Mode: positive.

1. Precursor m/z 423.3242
LOW [up to 5%]:
175.1484 [C13H19+], 159.1172, 177.1642 [C13H21+], 93.0699 [C7H9+], 201.1636 [C15H21+], 203.1798 [C15H23+], 241.1957 [C18H25+], 215.1797 [C16H23+], 217.1586 [C15H21O+], 161.1325, 187.1484 [C14H19+], 163.1484 [C12H19+], 145.1012, 199.1476 [C15H19+], 97.1010 [C7H13+], 83.0860 [C6H11+], 135.0805 [C9H11O+], 213.1640 [C16H21+]
MID [5 to 20%]:
95.0857 [C7H11+], 121.1013, 107.0856 [C8H11+], 109.1014 [C8H13+], 135.1169, 189.1640 [C14H21+], 123.1168, 149.1327 [C11H17+], 81.0701 [C6H9+], 191.1799 [C14H23+], 133.1014, 147.1170, 173.1326, 405.3527, 137.1326 [C10H17+], 69.0703 [C5H9+], 119.0856 [C9H11+]
TOP [over 50%]:
423.3232 [C27H44NaO2+ precursor]
What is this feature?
Ion C27H44NaO2+, likely [M+Na]+ of C27H44O2; structure open. Estimated probability 0.75. RT 9.2 min.
Structure candidates for C27H44O2 [M+Na]+, most likely first: alfacalcidol, C=C1C(=CC=C2CCCC3(C)C2CCC3C(C)CCCC(C)C)CC(O)CC1O, p=8%; Calcidiol, C=C1CCC(O)CC1=CC=C1CCCC2(C)C1CCC2C(C)CCCC(C)(C)O, p=7%; CC(=O)C1(C)CCC2C(C)(CCC3(C)C4CC(C)(C)CCC4(C)CCC23C)C1=O, p=7%; 24-oxocholesterol (LMST01010133), CC(C)C(=O)CCC(C)C1CCC2C3CC=C4CC(O)CCC4(C)C3CCC12C, p=5%; 7-alpha-hydroxy-4-cholesten-3-one, CC(C)CCCC(C)C1CCC2C3C(O)CC4=CC(=O)CCC4(C)C3CCC12C, p=4%; other, p=69%

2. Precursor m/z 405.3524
LOW [up to 5%]:
185.1325 [C14H17+], 281.2246, 309.2571 [C23H33+ loss of C7H12], 215.1795 [C16H23+], 295.2429 [C22H31+], 255.2113 [C19H27+]
MID [5 to 20%]:
109.1012 [C8H13+], 133.1017, 121.1014, 123.1174, 201.1643 [C15H21+], 107.0856 [C8H11+], 81.0702 [C6H9+], 119.0856 [C9H11+], 175.1480 [C13H19+], 149.1321 [C11H17+], 267.2104 [C20H27+], 145.1015, 173.1329, 147.1168, 161.1328, 93.0700 [C7H9+], 69.0702 [C5H9+], 227.1793 [C17H23+], 269.2268 [C20H29+], 187.1479 [C14H19+], 241.1955 [C18H25+], 213.1632 [C16H21+], 137.1329 [C10H17+], 159.1166, 189.1637 [C14H21+], 171.1177 [C13H15+], 199.1486 [C15H19+], 135.1168
HIGH [20 to 50%]:
95.0856 [C7H11+]
TOP [over 50%]:
405.3519 [C30H45+ precursor]
Annotation?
Ion formula probably C30H45+. Estimated probability 0.69. RT 9.1 min.

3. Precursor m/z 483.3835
LOW [up to 5%]:
147.1167, 163.1490 [C12H19+], 177.1636 [C13H21+], 175.1479 [C13H19+], 181.0755, 250.8453, 91.8660, 83.0858 [C6H11+], 105.0696 [C8H9+], 449.8649, 69.0590, 96.1320, 93.0701 [C7H9+]
MID [5 to 20%]:
109.1014 [C8H13+], 121.1012, 149.0962 [C10H13O+], 135.1170, 133.1014, 189.1638 [C14H21+], 277.1811, 423.3607, 123.1169, 81.0703 [C6H9+], 149.1325 [C11H17+], 135.0807 [C9H11O+], 215.1798 [C16H23+], 161.1328, 191.1793 [C14H23+], 107.0858 [C8H11+], 287.2363 [C20H31O+], 233.1919, 119.0858 [C9H11+], 397.2580
HIGH [20 to 50%]:
95.0857 [C7H11+]
TOP [over 50%]:
483.3846 [C32H51O3+ precursor]
Annotation?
Ion formula C32H51O3+; adduct and structure open. Class: Prenol lipids. This scan alone may not settle the call. Estimated probability 0.95. RT 9.4 min.

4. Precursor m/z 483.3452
MID [5 to 20%]:
74.9997
HIGH [20 to 50%]:
137.1327 [C10H17+], 119.0858 [C9H11+], 287.2380 [C20H31O+], 135.1169, 123.1170, 177.1638 [C13H21+], 161.1322, 147.1174, 125.0955 [C8H13O+], 191.1808, 69.0703 [C5H9+], 91.8701, 203.1802 [C15H23+], 278.0642, 338.7527, 95.0491 [C6H7O+], 83.0496 [C5H7O+], 70.9080
TOP [over 50%]:
189.1634 [C14H21+], 95.0856 [C7H11+], 277.1801 [C17H25O3+], 149.0961 [C10H13O+], 107.0856 [C8H11+], 233.1910 [C16H25O+], 109.1010 [C8H13+], 133.1015, 423.3616, 121.1011, 149.1327 [C11H17+], 81.0700 [C6H9+]
What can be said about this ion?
Ion C29H48NaO4+, likely [M+Na]+ of C29H48O4; structure open. Class: Prenol lipids. Another ion of the same compound would help confirm this. Estimated probability 0.73. RT 9.4 min.

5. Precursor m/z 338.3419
MID [5 to 20%]:
85.1013 [C6H13+], 100.0757 [C5H10NO+], 123.1169, 97.0649 [C6H9O+], 107.0856 [C8H11+], 67.0546 [C5H7+], 111.0805 [C7H11O+], 125.0962 [C8H13O+], 93.0700 [C7H9+], 163.1485 [C12H19+], 139.1118 [C9H15O+], 125.1326 [C9H17+], 128.1071 [C7H14NO+], 86.0603 [C4H8NO+], 142.1227 [C8H16NO+], 177.1640 [C13H21+], 137.1326 [C10H17+], 153.1273 [C10H17O+], 156.1385 [C9H18NO+]
HIGH [20 to 50%]:
57.0704 [C4H9+], 95.0856 [C7H11+], 71.0859 [C5H11+], 81.0701 [C6H9+], 321.3155 [C22H41O+ loss of NH3], 303.3047 [C22H39+ loss of H2O + NH3], 135.1169, 111.1168 [C8H15+], 109.1013 [C8H13+], 121.1013, 149.1326 [C11H17+], 55.0548 [C4H7+], 114.0914 [C6H12NO+]
TOP [over 50%]:
338.3419 [C22H44NO+ precursor], 97.1013 [C7H13+], 83.0857 [C6H11+], 69.0703 [C5H9+]
What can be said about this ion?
Ion C22H44NO+, likely [M+H]+ of C22H43NO; structure open. Class: Fatty Acyls. Estimated probability 0.95. RT 9.1 min.

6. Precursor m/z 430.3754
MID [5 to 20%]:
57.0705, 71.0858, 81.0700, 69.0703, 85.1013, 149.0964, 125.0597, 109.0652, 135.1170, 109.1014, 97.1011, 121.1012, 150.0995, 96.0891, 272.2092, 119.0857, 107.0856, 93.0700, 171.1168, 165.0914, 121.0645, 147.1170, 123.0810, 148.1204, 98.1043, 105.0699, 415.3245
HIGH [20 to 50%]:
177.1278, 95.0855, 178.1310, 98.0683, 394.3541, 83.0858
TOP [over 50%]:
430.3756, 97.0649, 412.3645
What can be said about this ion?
Ion formula probably C29H49O2+. What was isolated is the M+1 isotope of that ion. Estimated probability 0.50. RT 9.2 min.

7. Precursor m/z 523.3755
LOW [up to 5%]:
149.8961, 102.0494, 93.0694 [C7H9+]
MID [5 to 20%]:
463.3543 [C30H48NaO2+ loss of C2H4O2], 505.3669 [C32H50NaO3+ loss of H2O], 81.0701 [C6H9+], 95.0856 [C7H11+], 121.1011, 109.1012 [C8H13+], 119.0860 [C9H11+]
TOP [over 50%]:
523.3740 [C32H52NaO4+ precursor]
Annotation?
Ion formula probably C32H52NaO4+. Estimated probability 0.83. RT 9.1 min.
Structure candidates for C32H52O4 [M+Na]+, most likely first: Astraeusin M, CC(=O)OC1CCC2(C)C3=C(CCC2C1(C)C)C1(C)CC(O)C(C(C)(O)CCC=C(C)C)C1(C)CC3, p=11%; 3beta-Hydroxylanostane-7,11-dione acetate, CC(=O)OC1CCC2(C)C3C(=O)CC4(C)C(C(C)CCCC(C)C)CCC4(C)C3C(=O)CC2C1(C)C, p=5%; other, p=84%

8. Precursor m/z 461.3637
HIGH [20 to 50%]:
109.1014 [C8H13+], 193.0858 [C11H13O3+], 173.0961 [C12H13O+], 107.0859 [C8H11+], 191.0710 [C11H11O3+], 111.1171 [C8H15+], 85.1011 [C6H13+], 173.1331, 383.3283, 443.3485, 69.0702 [C5H9+]
TOP [over 50%]:
71.0859 [C5H11+], 95.0855 [C7H11+], 81.0700 [C6H9+], 137.0598 [C8H9O2+], 401.3404 [C27H45O2+ loss of C2H4O2], 83.0858 [C6H11+], 57.0703 [C4H9+], 187.1110 [C13H15O+], 151.0751 [C9H11O2+]
Annotation?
Ion formula probably C29H49O4+. This scan alone may not settle the call. Estimated probability 0.89. RT 9.2 min.
Structure candidates for C29H50O5 [M+H-H2O]+, most likely first: CC1=C(C)C2(OO)OC(C)(CCCC(C)CCCC(C)CCCC(C)C)CCC23OC3(C)C1=O, p=15%; CC1=C2CCC(C)(CCCC(C)CCCC(C)CCCC(C)C)OC2(OO)C2(C)OC2(C)C1=O, p=7%; CCCCCCCCCCCCCCCCC1(C)CCC23OC2(C)C(=O)C(C)=C(C)C3(OO)O1, p=3%; other, p=75%

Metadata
Source given for the study: environmental samples
Instrument: Q Exactive
Method: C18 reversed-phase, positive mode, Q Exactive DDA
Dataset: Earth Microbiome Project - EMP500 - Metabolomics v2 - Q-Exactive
